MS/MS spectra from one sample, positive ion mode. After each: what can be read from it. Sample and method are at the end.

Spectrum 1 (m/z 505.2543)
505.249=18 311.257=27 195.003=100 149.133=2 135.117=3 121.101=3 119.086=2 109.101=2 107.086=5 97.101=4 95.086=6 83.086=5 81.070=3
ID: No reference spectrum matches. No formula scored well. Small ions: 95.086 C7H11+, 83.086 C6H11+. Retention time: 10.0 min.

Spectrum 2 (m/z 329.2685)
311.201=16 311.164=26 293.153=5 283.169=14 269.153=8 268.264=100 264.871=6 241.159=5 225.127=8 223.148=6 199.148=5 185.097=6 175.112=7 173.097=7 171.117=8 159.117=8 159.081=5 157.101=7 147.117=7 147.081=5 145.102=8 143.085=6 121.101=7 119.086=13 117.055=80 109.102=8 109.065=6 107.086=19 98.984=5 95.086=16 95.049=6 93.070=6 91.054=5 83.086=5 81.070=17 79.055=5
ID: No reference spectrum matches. No formula scored well. Small ions: 121.101 C9H13+, 119.086 C9H11+, 117.055 C5H9O3+, 109.102 C8H13+, 109.065 C7H9O+, 107.086 C8H11+, 95.086 C7H11+, 95.049 C6H7O+, 93.070 C7H9+, 91.054 C7H7+, 83.086 C6H11+, 81.070 C6H9+, 79.055 C6H7+. Retention time: 9.8 min.

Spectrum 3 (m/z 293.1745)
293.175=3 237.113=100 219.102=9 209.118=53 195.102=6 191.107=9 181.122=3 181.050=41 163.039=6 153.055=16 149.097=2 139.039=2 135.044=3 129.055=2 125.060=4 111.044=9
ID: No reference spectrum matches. No formula scored well. Small ions: 153.055 C8H9O3+, 111.044 C6H7O2+. Retention time: 10.1 min.

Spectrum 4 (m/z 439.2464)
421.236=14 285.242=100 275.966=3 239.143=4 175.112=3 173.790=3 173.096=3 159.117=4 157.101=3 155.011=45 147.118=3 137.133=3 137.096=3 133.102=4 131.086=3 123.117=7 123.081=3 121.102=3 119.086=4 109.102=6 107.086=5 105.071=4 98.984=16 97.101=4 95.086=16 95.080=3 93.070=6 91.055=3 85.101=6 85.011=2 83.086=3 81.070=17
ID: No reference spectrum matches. No formula scored well. Small ions: 123.117 C9H15+, 109.102 C8H13+, 95.086 C7H11+, 93.070 C7H9+, 85.101 C6H13+, 81.070 C6H9+. Retention time: 9.9 min.

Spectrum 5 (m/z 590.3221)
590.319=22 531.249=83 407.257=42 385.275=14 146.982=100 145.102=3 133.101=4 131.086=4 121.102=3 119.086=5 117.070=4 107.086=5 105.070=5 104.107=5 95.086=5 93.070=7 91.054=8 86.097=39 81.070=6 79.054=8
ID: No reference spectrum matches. No formula scored well. Small ions: 95.086 C7H11+, 93.070 C7H9+, 91.054 C7H7+, 86.097 C5H12N+, 81.070 C6H9+, 79.054 C6H7+. Retention time: 9.9 min.

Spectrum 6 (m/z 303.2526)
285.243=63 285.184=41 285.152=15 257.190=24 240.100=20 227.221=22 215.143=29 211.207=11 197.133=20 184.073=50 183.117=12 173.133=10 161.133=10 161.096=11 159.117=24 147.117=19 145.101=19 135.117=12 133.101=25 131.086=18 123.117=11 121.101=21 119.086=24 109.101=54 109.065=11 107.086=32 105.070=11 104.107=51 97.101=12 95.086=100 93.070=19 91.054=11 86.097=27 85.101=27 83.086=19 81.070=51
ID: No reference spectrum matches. No formula scored well. Small ions: 97.101 C7H13+, 95.086 C7H11+, 93.070 C7H9+, 91.054 C7H7+, 86.097 C5H12N+, 85.101 C6H13+, 83.086 C6H11+, 81.070 C6H9+. Retention time: 10.0 min.

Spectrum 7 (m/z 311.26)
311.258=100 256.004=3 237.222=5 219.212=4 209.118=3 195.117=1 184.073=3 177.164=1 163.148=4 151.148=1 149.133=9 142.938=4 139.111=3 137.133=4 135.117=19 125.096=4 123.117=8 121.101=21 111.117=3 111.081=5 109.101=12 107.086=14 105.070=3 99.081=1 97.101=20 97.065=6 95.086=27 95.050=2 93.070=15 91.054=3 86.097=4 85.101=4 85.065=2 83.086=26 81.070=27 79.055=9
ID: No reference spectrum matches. No formula scored well. Small ions: 163.148 C12H19+, 149.133 C11H17+, 137.133 C10H17+, 135.117 C10H15+, 125.096 C8H13O+, 123.117 C9H15+, 121.101 C9H13+, 111.117 C8H15+, 111.081 C7H11O+, 109.101 C8H13+, 107.086 C8H11+, 105.070 C8H9+, 97.101 C7H13+, 97.065 C6H9O+, 95.086 C7H11+, 95.050 C6H7O+, 93.070 C7H9+, 91.054 C7H7+, 86.097 C5H12N+, 85.101 C6H13+, 85.065 C5H9O+, 83.086 C6H11+, 81.070 C6H9+, 79.055 C6H7+. Retention time: 10.0 min.

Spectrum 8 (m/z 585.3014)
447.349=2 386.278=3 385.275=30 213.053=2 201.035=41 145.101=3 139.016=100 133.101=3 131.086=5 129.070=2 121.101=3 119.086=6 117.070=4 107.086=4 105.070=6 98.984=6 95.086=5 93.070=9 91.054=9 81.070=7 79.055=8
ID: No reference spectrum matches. No formula scored well. Small ions: 119.086 C9H11+, 105.070 C8H9+, 93.070 C7H9+, 91.054 C7H7+, 81.070 C6H9+, 79.055 C6H7+. Retention time: 9.9 min.

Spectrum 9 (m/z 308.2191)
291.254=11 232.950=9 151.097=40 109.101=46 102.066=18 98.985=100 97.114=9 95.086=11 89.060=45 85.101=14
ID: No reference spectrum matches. No formula scored well. Small ions: 109.101 C8H13+, 102.066 C3H8N3O+, 95.086 C7H11+, 89.060 C4H9O2+, 85.101 C6H13+. Possible markers: 89.060 (polyethylene glycol unit). Retention time: 10.2 min.

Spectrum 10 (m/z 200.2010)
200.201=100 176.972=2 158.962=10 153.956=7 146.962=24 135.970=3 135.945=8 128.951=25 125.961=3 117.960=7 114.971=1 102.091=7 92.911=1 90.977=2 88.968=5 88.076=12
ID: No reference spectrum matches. No formula scored well. Small ions: 102.091 C5H12NO+, 88.076 C4H10NO+. Retention time: 10.1 min.

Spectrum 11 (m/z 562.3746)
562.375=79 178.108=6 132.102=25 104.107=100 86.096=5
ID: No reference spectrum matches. No formula scored well. Small ions: 132.102 C6H14NO2+, 104.107 C5H14NO+, 86.096 C5H12N+. Possible markers: 104.107 (choline). Retention time: 10.1 min.

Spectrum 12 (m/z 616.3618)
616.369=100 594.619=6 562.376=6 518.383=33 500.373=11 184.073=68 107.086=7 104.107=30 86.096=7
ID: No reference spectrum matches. No formula scored well. Small ions: 107.086 C8H11+, 104.107 C5H14NO+, 86.096 C5H12N+. Possible markers: 104.107 (choline). Retention time: 10.0 min.

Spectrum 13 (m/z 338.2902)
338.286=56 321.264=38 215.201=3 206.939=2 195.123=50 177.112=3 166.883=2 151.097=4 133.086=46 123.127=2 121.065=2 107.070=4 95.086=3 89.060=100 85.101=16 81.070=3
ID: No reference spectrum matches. No formula scored well. Small ions: 133.086 C6H13O3+, 89.060 C4H9O2+, 85.101 C6H13+. Possible markers: 133.086 (polyethylene glycol unit), 89.060 (polyethylene glycol unit). Retention time: 10.0 min.

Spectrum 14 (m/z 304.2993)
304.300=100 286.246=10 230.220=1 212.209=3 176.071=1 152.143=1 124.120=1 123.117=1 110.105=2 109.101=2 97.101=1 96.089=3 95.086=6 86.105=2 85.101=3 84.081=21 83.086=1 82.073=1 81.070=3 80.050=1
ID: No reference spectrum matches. No formula scored well. Small ions: 123.117 C9H15+, 109.101 C8H13+, 97.101 C7H13+, 95.086 C7H11+, 85.101 C6H13+, 84.081 C5H10N+, 81.070 C6H9+, 80.050 C5H6N+. Possible markers: 84.081 (lysine or pipecolate immonium). Retention time: 10.0 min.

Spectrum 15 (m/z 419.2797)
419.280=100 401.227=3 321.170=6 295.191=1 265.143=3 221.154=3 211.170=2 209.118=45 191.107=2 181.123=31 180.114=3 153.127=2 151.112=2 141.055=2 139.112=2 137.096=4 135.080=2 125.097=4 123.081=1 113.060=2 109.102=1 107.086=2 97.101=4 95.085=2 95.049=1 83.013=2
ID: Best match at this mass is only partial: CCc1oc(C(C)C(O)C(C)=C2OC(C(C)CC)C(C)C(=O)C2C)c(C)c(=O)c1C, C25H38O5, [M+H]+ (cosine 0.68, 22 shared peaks). No formula scored well. Small ions: 137.096 C9H13O+, 125.097 C8H13O+, 113.060 C6H9O2+, 97.101 C7H13+. Retention time: 10.0 min.

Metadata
Source given for the study: environmental samples
Acquired on: Q Exactive
This injection: material: seawater dissolved organic matter; method: C18 reverse phase, positive ESI, Q Exactive; extract: PPL solid-phase extraction, methanol elution
Project: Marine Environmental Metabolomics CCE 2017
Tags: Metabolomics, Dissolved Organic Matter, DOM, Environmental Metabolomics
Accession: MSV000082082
